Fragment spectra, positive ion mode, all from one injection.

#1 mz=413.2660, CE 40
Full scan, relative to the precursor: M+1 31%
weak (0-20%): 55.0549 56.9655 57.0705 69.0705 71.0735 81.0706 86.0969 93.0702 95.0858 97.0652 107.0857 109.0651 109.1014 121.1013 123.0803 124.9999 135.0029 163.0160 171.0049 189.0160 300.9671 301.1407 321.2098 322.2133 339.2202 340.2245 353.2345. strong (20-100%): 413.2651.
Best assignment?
Small ions: 121.1013 C9H13+, 109.1014 C8H13+, 109.0651 C7H9O+, 107.0857 C8H11+, 97.0652 C6H9O+, 95.0858 C7H11+, 93.0702 C7H9+, 86.0969 C5H12N+, 81.0706 C6H9+, 69.0705 C5H9+, 57.0705 C4H9+, 55.0549 C4H7+. No confident formula. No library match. It comes off at 625 s.

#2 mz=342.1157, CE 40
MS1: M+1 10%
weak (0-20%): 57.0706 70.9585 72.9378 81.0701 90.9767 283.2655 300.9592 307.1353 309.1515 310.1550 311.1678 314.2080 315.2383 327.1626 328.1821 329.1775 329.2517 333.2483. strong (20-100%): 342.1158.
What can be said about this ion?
Small ions: 81.0701 C6H9+, 57.0706 C4H9+. No confident formula. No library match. It comes off at 625 s.

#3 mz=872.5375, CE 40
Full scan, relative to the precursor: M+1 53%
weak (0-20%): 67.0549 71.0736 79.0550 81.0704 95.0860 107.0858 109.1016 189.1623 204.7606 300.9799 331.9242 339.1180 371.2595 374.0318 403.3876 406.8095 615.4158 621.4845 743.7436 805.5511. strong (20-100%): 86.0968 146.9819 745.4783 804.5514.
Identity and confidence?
Small ions: 109.1016 C8H13+, 107.0858 C8H11+, 95.0860 C7H11+, 86.0968 C5H12N+, 81.0704 C6H9+, 79.0550 C6H7+, 67.0549 C5H7+. Often a marker: 86.0968 (leucine or isoleucine immonium); isomers are possible. No confident formula. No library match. It comes off at 625 s.

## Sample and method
Species: Triticum aestivum
Acquired on: Thermo Q Exactive HF-X Orbitrap
Strain: Zhengmai 7698
Material: grain
Method: positive polarity, C18
Extract: 80% methanol
This injection: cultivar: ZM7698; sample source: wheat grains
Study: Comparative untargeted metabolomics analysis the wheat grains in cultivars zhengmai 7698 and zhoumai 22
